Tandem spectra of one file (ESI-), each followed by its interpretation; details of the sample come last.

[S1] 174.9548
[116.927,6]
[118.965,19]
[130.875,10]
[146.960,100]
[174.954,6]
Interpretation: Likely calcium adduct ion: CaC3H3O6-. Eluted at 13.1 min. CE 30.

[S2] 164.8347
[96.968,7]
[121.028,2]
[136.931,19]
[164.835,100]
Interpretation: Likely inorganic or metal-containing ion. Eluted at 13.2 min. CE 30.

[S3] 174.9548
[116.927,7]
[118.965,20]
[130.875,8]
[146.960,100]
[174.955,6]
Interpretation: Likely calcium adduct ion: CaC3H3O6-. Eluted at 13.2 min. CE 30.

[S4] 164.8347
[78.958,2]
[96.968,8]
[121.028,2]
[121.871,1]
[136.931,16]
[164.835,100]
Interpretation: Likely inorganic or metal-containing ion. Eluted at 13.2 min. CE 30.

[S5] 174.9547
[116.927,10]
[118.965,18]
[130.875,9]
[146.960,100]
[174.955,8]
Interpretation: Likely calcium adduct ion: CaC3H3O6-. Eluted at 13.2 min. CE 30.

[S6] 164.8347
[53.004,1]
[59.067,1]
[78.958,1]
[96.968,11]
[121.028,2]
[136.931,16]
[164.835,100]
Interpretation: Likely inorganic or metal-containing ion. Eluted at 13.3 min. CE 30.

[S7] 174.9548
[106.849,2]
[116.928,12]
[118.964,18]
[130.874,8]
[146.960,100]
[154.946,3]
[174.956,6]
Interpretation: Likely calcium adduct ion: CaC3H3O6-. Eluted at 13.3 min. CE 30.

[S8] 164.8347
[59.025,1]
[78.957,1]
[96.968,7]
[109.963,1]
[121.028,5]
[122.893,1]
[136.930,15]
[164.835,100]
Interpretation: Likely inorganic or metal-containing ion. Eluted at 13.3 min. CE 30.

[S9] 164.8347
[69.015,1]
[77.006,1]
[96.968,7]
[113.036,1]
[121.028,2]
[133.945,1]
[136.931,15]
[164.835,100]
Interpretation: Likely inorganic or metal-containing ion. Eluted at 13.4 min. CE 30.

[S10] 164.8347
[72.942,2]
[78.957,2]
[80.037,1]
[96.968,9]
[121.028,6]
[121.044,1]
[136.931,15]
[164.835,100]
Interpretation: Likely inorganic or metal-containing ion. Eluted at 13.4 min. CE 30.

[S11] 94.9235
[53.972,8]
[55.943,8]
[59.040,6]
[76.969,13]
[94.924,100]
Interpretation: Likely inorganic or metal-containing ion. Eluted at 13.9 min. CE 30.

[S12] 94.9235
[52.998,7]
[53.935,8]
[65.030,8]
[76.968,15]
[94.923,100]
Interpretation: Likely inorganic or metal-containing ion. A better scan would help confirm this. Eluted at 14.0 min. CE 30.

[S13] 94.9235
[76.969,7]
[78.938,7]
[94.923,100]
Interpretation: Likely inorganic or metal-containing ion. A better scan would help confirm this. Eluted at 14.1 min. CE 30.

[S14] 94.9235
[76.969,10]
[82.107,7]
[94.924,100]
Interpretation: Likely inorganic or metal-containing ion. A better scan would help confirm this. Eluted at 14.2 min. CE 30.

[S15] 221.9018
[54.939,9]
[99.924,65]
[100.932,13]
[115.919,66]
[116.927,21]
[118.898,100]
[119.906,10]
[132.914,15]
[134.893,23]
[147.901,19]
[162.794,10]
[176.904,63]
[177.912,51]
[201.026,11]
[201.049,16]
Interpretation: Likely inorganic or metal-containing ion. Eluted at 14.3 min. CE 30.

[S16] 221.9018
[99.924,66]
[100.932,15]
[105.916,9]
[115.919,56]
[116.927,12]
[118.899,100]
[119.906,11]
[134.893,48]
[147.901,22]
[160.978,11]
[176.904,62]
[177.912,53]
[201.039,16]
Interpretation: Likely inorganic or metal-containing ion. Eluted at 14.3 min. CE 30.

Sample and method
Species: Homo sapiens
MS platform: Thermo Q Exactive Plus Orbitrap
Time: time point 20
Material: jejunum lumen supernatant
Method: HILIC, negative mode
Sample: factor: Time point 20
Data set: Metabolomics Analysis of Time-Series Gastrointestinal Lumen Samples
